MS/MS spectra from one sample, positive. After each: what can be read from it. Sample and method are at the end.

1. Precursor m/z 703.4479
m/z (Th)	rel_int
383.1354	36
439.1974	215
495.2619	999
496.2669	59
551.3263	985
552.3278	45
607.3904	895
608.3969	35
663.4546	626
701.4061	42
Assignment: Tentative composition C42H65NaO5P+. Estimated probability 0.87. RT 509 s.
Fragment ions: 551.3263 C32H49NaO4P+; 663.4546 C42H64O4P+

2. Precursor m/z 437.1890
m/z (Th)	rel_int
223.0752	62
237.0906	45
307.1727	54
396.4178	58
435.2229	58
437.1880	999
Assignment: Tentative composition C25H29N2O3S+. A better scan would help confirm this. RT 537 s.

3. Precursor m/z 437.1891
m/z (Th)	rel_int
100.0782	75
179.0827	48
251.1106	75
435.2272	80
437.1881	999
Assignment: Tentative composition C25H29N2O3S+. A better scan would help confirm this. RT 535 s.

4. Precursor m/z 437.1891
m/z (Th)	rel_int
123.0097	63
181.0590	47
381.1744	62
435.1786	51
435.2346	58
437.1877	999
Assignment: Tentative composition C25H29N2O3S+. A better scan would help confirm this. RT 540 s.

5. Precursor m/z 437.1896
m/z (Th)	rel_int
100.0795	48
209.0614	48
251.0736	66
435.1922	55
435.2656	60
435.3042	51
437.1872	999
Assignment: Tentative composition C25H29N2O3S+. A better scan would help confirm this. RT 527 s.

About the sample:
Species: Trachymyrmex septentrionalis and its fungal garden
Mass spectrometer: impact HD
Extract: dichloromethane:methanol 2:1
Material: fungus garden
Chamber: top
Latitude and longitude as deposited: 34.92 N, 79.35 W
Title: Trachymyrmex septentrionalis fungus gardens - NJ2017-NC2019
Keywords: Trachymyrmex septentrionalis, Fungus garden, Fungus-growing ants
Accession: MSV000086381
